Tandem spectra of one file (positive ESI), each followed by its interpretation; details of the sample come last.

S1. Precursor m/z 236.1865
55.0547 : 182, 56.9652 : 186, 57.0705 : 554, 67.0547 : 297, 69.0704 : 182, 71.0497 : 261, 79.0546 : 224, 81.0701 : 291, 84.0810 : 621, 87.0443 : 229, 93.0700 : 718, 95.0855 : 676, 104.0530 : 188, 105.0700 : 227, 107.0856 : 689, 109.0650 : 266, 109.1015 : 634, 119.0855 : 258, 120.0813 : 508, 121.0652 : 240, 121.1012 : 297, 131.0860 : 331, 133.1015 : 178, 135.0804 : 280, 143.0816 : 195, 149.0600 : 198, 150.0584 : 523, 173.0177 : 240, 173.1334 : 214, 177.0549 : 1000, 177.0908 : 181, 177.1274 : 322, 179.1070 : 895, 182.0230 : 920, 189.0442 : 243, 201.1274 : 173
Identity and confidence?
Fragments with one fitting formula: 57.0705 C4H9+. No formula scored well. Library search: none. tR 171 s.

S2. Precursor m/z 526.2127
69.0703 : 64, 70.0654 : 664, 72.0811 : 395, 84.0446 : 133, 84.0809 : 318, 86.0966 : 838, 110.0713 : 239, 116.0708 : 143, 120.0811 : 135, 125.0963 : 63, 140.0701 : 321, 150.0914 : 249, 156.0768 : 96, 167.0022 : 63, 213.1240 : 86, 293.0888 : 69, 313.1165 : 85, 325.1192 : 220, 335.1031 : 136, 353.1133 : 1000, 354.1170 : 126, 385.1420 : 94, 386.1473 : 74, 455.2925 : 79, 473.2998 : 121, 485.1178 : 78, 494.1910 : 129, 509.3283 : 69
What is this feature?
Fragments with one fitting formula: 120.0811 C8H10N+, 116.0708 C5H10NO2+, 86.0966 C5H12N+, 84.0809 C5H10N+, 84.0446 C4H6NO+, 72.0811 C4H10N+, 70.0654 C4H8N+, 69.0703 C5H9+. Commonly read as 86.0966 (leucine or isoleucine immonium), 84.0809 (lysine or pipecolate immonium), 70.0654 (proline immonium), though other structures fit. No formula scored well. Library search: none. tR 170 s.

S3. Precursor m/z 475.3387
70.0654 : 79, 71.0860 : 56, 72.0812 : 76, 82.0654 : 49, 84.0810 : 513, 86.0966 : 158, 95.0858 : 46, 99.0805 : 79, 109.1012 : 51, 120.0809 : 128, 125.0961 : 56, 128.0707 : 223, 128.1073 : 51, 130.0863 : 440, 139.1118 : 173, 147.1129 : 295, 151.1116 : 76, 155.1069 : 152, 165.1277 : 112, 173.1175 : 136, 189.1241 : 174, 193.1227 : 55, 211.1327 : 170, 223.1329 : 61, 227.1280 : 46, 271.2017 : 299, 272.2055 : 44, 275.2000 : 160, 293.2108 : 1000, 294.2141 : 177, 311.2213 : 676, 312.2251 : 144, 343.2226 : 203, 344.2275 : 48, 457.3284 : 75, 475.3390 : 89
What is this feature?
Best ion formula, uncertain: C24H47N2O7+. (p = 0.59). tR 173 s.
Annotated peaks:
- 70.0654: C4H8N+
- 71.0860: C5H11+
- 72.0812: C4H10N+
- 82.0654: C5H8N+
- 84.0810: C5H10N+
- 86.0966: C5H12N+
- 95.0858: C7H11+
- 99.0805: C6H11O+
- 109.1012: C8H13+
- 120.0809: C8H10N+
- 125.0961: C8H13O+
- 128.0707: C6H10NO2+
- 128.1073: C7H14NO+
- 130.0863: C6H12NO2+
- 139.1118: C9H15O+
- 147.1129: C6H15N2O2+
- 151.1116: C10H15O+
- 155.1069: C9H15O2+
- 165.1277: C11H17O+
- 173.1175: C9H17O3+
- 189.1241: C8H17N2O3+
- 193.1227: C12H17O2+
- 211.1327: C12H19O3+
- 223.1329: C13H19O3+
- 227.1280: C12H19O4+
- 271.2017: C14H27N2O3+
- 311.2213: C18H31O4+
- 343.2226: C17H31N2O5+
- 457.3284: C24H45N2O6+
- 475.3390: precursor

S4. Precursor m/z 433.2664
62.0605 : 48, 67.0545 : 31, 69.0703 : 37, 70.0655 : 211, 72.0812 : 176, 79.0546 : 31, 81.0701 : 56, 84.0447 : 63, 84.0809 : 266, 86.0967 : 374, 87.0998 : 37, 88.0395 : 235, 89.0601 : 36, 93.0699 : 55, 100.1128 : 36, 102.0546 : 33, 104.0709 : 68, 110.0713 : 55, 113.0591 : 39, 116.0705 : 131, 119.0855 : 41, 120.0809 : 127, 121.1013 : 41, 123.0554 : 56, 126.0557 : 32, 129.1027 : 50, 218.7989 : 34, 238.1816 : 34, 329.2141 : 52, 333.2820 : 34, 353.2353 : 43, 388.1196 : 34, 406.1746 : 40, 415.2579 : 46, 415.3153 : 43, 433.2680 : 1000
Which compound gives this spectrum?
Mass differences fit H2O to 415.2579. Fragments with one fitting formula: 129.1027 C6H13N2O+, 126.0557 C6H8NO2+, 121.1013 C9H13+, 120.0809 C8H10N+, 119.0855 C9H11+, 116.0705 C5H10NO2+, 104.0709 C4H10NO2+, 102.0546 C4H8NO2+, 100.1128 C6H14N+, 93.0699 C7H9+, 89.0601 C4H9O2+, 88.0395 C3H6NO2+, 86.0967 C5H12N+, 84.0809 C5H10N+, 84.0447 C4H6NO+, 81.0701 C6H9+, 79.0546 C6H7+, 72.0812 C4H10N+, 70.0655 C4H8N+, 69.0703 C5H9+, 67.0545 C5H7+, 62.0605 C2H8NO+. Commonly read as 120.0809 (phenylalanine immonium), 86.0967 (leucine or isoleucine immonium), 84.0809 (lysine or pipecolate immonium), though other structures fit. Tentative formulas, best first: C19H37N4O7+ (90% of fragment height); C20H41N4O2S2+ (97% of fragment height). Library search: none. tR 169 s.

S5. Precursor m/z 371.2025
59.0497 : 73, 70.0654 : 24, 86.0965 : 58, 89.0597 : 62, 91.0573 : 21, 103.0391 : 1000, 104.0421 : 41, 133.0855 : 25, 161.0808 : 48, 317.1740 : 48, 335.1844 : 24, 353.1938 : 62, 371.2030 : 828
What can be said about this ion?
Best ion formula, uncertain: C17H32NaO7+. (p = 0.78). tR 170 s.
Annotated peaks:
- 59.0497: C3H7O+
- 89.0597: C4H9O2+
- 103.0391: C4H7O3+
- 161.0808: C7H13O4+
- 353.1938: C17H30NaO6+
- 371.2030: precursor

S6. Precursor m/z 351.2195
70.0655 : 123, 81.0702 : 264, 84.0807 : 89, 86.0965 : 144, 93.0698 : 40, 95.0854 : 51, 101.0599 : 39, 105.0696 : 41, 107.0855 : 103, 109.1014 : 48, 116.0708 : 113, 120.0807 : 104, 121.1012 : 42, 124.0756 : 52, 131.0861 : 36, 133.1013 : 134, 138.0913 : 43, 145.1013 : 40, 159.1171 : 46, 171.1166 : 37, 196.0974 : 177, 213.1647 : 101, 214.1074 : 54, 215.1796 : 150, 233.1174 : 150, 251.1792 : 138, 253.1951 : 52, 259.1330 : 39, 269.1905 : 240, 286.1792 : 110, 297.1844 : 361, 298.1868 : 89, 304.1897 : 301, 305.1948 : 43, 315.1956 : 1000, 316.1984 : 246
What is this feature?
Fragments with one fitting formula: 133.1013 C10H13+, 120.0807 C8H10N+, 116.0708 C5H10NO2+, 107.0855 C8H11+, 95.0854 C7H11+, 86.0965 C5H12N+, 84.0807 C5H10N+, 81.0702 C6H9+, 70.0655 C4H8N+. No formula scored well. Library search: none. tR 170 s.

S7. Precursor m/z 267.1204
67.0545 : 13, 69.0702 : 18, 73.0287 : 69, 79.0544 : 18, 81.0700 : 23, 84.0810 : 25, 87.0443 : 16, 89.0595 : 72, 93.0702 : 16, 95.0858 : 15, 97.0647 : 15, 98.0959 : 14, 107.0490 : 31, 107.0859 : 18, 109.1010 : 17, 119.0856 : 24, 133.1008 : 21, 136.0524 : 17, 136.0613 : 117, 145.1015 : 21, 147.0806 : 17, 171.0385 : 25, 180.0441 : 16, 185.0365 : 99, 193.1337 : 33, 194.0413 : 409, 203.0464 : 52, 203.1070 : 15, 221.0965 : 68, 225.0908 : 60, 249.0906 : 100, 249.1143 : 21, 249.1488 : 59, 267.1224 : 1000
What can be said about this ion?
The ion is C12H20NaO5+. Another ion of the same compound would help confirm this. tR 174 s.

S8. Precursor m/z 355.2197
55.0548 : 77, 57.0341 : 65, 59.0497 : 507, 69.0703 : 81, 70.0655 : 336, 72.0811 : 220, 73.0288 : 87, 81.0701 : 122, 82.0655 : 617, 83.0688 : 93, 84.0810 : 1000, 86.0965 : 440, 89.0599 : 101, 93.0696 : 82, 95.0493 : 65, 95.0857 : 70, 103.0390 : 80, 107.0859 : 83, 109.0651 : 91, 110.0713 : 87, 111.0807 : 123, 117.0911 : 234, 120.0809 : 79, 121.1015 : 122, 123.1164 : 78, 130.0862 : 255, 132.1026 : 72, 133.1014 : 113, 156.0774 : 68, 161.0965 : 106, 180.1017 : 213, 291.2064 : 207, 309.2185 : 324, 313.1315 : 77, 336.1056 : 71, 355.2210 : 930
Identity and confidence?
Best ion formula, uncertain: C18H31N2O5+. (p = 0.78). tR 172 s.
Annotated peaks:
- 55.0548: C4H7+
- 57.0341: C3H5O+
- 59.0497: C3H7O+
- 69.0703: C5H9+
- 70.0655: C4H8N+
- 72.0811: C4H10N+
- 73.0288: C3H5O2+
- 81.0701: C6H9+
- 82.0655: C5H8N+
- 84.0810: C5H10N+
- 86.0965: C5H12N+
- 93.0696: C7H9+
- 95.0493: C6H7O+
- 95.0857: C7H11+
- 103.0390: C4H7O3+
- 107.0859: C8H11+
- 109.0651: C7H9O+
- 111.0807: C7H11O+
- 117.0911: C6H13O2+
- 120.0809: C8H10N+
- 121.1015: C9H13+
- 123.1164: C9H15+
- 130.0862: C6H12NO2+
- 132.1026: C6H14NO2+
- 133.1014: C10H13+
- 161.0965: C11H13O+
- 180.1017: C10H14NO2+
- 291.2064: C17H27N2O2+
- 309.2185: C17H29N2O3+
- 355.2210: precursor

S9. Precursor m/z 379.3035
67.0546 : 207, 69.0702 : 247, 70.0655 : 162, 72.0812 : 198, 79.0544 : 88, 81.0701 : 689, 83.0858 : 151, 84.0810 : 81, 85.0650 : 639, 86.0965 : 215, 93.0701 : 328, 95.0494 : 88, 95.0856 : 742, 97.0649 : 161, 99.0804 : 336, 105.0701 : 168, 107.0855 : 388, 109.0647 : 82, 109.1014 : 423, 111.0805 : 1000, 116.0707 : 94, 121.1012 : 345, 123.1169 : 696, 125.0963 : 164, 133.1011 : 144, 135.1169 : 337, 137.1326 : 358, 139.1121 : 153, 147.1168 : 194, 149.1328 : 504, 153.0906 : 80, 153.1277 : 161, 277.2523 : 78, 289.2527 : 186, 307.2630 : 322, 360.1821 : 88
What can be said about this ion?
Fragments with one fitting formula: 149.1328 C11H17+, 147.1168 C11H15+, 137.1326 C10H17+, 135.1169 C10H15+, 133.1011 C10H13+, 123.1169 C9H15+, 121.1012 C9H13+, 116.0707 C5H10NO2+, 109.1014 C8H13+, 107.0855 C8H11+, 105.0701 C8H9+, 95.0856 C7H11+, 93.0701 C7H9+, 86.0965 C5H12N+, 84.0810 C5H10N+, 83.0858 C6H11+, 81.0701 C6H9+, 79.0544 C6H7+, 72.0812 C4H10N+, 70.0655 C4H8N+, 69.0702 C5H9+, 67.0546 C5H7+. Commonly read as 86.0965 (leucine or isoleucine immonium), 70.0655 (proline immonium), though other structures fit. No formula scored well. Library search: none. tR 170 s.

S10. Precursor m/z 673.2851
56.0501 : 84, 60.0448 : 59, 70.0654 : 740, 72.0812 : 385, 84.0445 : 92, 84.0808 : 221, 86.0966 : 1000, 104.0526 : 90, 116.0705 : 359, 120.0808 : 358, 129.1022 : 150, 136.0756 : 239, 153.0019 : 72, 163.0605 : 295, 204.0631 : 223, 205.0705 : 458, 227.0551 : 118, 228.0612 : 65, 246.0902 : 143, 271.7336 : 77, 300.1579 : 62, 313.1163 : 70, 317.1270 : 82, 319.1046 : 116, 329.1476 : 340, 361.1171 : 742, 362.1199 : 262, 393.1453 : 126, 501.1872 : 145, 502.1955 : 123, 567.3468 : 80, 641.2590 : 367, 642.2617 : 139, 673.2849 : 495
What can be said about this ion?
C34H42N4NaO9+; most likely C34H42N4O9 as [M+Na]+. No structure assigned. (p = 0.73). tR 174 s.
Annotated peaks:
- 56.0501: C3H6N+
- 60.0448: C2H6NO+
- 70.0654: C4H8N+
- 72.0812: C4H10N+
- 84.0445: C4H6NO+
- 84.0808: C5H10N+
- 86.0966: C5H12N+
- 116.0705: C5H10NO2+
- 120.0808: C8H10N+
- 129.1022: C6H13N2O+
- 136.0756: C8H10NO+
- 163.0605: C6H11O5+
- 204.0631: C9H11NNaO3+
- 228.0612: C8H10N3O5+
- 641.2590: C33H38N4NaO8+
- 673.2849: precursor

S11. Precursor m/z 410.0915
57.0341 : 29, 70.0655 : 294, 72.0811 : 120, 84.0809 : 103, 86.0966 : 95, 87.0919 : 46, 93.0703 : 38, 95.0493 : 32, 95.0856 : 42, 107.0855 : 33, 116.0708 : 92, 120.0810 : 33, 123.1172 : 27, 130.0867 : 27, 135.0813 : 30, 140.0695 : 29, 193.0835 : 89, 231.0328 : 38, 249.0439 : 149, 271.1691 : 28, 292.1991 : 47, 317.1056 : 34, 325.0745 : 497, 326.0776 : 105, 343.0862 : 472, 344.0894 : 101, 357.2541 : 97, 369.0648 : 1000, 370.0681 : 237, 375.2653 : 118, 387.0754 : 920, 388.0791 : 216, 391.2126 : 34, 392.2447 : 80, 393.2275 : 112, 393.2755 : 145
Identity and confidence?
Fragments with one fitting formula: 116.0708 C5H10NO2+, 86.0966 C5H12N+, 84.0809 C5H10N+, 72.0811 C4H10N+, 70.0655 C4H8N+. Commonly read as 70.0655 (proline immonium), though other structures fit. No formula scored well. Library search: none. tR 174 s.

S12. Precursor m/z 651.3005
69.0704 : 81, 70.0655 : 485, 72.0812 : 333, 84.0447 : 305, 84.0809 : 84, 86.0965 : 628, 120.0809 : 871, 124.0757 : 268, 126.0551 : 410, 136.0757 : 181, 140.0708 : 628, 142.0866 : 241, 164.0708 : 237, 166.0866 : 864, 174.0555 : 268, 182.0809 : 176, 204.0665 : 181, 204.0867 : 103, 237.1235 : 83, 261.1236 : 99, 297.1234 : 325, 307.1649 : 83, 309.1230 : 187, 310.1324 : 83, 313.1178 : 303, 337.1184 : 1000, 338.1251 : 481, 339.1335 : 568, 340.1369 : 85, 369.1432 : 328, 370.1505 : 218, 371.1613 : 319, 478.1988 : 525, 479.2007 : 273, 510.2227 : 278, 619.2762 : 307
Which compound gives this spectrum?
C34H43N4O9+; most likely C34H42N4O9 as [M+H]+. No structure assigned. (p = 0.85). tR 173 s.
Annotated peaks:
- 69.0704: C5H9+
- 70.0655: C4H8N+
- 72.0812: C4H10N+
- 84.0447: C4H6NO+
- 84.0809: C5H10N+
- 86.0965: C5H12N+
- 120.0809: C8H10N+
- 124.0757: C7H10NO+
- 126.0551: C6H8NO2+
- 136.0757: C8H10NO+
- 140.0708: C7H10NO2+
- 142.0866: C7H12NO2+
- 164.0708: C9H10NO2+
- 166.0866: C9H12NO2+
- 174.0555: C10H8NO2+
- 182.0809: C9H12NO3+
- 204.0665: C11H10NO3+
- 204.0867: C8H14NO5+
- 237.1235: C12H17N2O3+
- 261.1236: C14H17N2O3+
- 297.1234: C17H17N2O3+
- 307.1649: C16H23N2O4+
- 309.1230: C18H17N2O3+
- 313.1178: C17H17N2O4+
- 337.1184: C19H17N2O4+
- 338.1251: C16H20NO7+
- 339.1335: C19H19N2O4+
- 370.1505: C17H24NO8+
- 371.1613: C20H23N2O5+
- 478.1988: C26H28N3O6+
- 479.2007: C23H31N2O9+
- 510.2227: C27H32N3O7+
- 619.2762: C33H39N4O8+

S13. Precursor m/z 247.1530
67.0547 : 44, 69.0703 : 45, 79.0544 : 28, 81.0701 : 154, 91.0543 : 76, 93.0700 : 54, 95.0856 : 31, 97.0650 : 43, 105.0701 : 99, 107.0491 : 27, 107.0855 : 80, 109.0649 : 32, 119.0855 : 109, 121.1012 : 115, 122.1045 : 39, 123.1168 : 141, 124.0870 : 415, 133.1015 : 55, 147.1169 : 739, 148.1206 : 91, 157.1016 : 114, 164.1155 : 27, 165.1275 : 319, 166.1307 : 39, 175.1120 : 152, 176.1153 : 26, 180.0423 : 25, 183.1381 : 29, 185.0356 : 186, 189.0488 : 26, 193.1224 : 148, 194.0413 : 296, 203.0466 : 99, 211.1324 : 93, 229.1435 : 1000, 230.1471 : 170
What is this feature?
C12H23O5+; most likely C12H22O5 as [M+H]+. No structure assigned. (p = 0.82). tR 173 s.
Annotated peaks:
- 67.0547: C5H7+
- 69.0703: C5H9+
- 81.0701: C6H9+
- 91.0543: C7H7+
- 93.0700: C7H9+
- 97.0650: C6H9O+
- 105.0701: C8H9+
- 107.0855: C8H11+
- 119.0855: C9H11+
- 121.1012: C9H13+
- 123.1168: C9H15+
- 133.1015: C10H13+
- 147.1169: C11H15+
- 157.1016: C12H13+
- 165.1275: C11H17O+
- 175.1120: C12H15O+
- 193.1224: C12H17O2+
- 211.1324: C12H19O3+
- 229.1435: C12H21O4+

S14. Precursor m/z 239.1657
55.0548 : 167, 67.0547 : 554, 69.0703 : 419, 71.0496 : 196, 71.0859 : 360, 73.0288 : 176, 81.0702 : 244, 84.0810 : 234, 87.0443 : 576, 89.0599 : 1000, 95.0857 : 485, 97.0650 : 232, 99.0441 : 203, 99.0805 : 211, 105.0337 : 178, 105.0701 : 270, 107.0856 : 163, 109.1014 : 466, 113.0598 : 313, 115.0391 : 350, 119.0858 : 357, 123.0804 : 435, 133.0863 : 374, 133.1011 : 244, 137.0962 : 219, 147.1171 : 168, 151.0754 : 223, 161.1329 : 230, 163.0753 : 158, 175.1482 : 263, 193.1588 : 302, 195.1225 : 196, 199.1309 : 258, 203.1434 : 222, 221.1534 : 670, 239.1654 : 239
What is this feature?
Fragments with one fitting formula: 161.1329 C12H17+, 147.1171 C11H15+, 133.1011 C10H13+, 119.0858 C9H11+, 115.0391 C5H7O3+, 109.1014 C8H13+, 107.0856 C8H11+, 105.0701 C8H9+, 95.0857 C7H11+, 89.0599 C4H9O2+, 87.0443 C4H7O2+, 81.0702 C6H9+, 73.0288 C3H5O2+, 71.0859 C5H11+, 71.0496 C4H7O+, 69.0703 C5H9+, 67.0547 C5H7+, 55.0548 C4H7+. Commonly read as 89.0599 (polyethylene glycol unit), though other structures fit. No formula scored well. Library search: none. tR 174 s.

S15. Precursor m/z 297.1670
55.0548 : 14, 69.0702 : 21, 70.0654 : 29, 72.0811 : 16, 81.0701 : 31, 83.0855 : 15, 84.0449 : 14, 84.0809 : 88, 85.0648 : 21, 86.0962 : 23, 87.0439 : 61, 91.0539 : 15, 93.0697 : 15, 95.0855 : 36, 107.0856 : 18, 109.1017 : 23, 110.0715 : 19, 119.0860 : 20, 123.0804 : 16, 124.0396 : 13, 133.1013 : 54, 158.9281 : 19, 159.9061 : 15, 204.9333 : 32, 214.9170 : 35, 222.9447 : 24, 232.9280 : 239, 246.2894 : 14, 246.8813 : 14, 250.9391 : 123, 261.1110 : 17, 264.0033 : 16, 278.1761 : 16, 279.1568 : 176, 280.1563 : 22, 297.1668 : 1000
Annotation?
Mass differences fit H2O to 279.1568. Fragments with one fitting formula: 133.1013 C10H13+, 119.0860 C9H11+, 109.1017 C8H13+, 107.0856 C8H11+, 95.0855 C7H11+, 93.0697 C7H9+, 91.0539 C7H7+, 87.0439 C4H7O2+, 86.0962 C5H12N+, 84.0809 C5H10N+, 84.0449 C4H6NO+, 83.0855 C6H11+, 81.0701 C6H9+, 72.0811 C4H10N+, 70.0654 C4H8N+, 69.0702 C5H9+, 55.0548 C4H7+. Commonly read as 84.0809 (lysine or pipecolate immonium), though other structures fit. No formula scored well. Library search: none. tR 170 s.

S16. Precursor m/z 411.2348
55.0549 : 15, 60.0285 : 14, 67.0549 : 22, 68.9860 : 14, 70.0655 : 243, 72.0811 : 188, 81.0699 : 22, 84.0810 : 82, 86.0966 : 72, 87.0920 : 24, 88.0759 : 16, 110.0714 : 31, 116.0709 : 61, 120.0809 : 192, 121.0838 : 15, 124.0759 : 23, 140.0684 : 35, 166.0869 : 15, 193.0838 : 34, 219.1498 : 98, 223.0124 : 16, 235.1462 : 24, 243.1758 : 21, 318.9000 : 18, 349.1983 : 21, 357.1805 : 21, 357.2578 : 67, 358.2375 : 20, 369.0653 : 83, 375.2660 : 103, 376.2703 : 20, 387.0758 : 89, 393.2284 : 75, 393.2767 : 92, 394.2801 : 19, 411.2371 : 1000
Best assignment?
Fragments with one fitting formula: 120.0809 C8H10N+, 116.0709 C5H10NO2+, 88.0759 C4H10NO+, 87.0920 C4H11N2+, 86.0966 C5H12N+, 84.0810 C5H10N+, 81.0699 C6H9+, 72.0811 C4H10N+, 70.0655 C4H8N+, 67.0549 C5H7+, 55.0549 C4H7+. Commonly read as 120.0809 (phenylalanine immonium), 86.0966 (leucine or isoleucine immonium), 84.0810 (lysine or pipecolate immonium), though other structures fit. No formula scored well. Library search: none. tR 172 s.

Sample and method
Sample origin: Mus musculus
Instrument: Q Exactive
Run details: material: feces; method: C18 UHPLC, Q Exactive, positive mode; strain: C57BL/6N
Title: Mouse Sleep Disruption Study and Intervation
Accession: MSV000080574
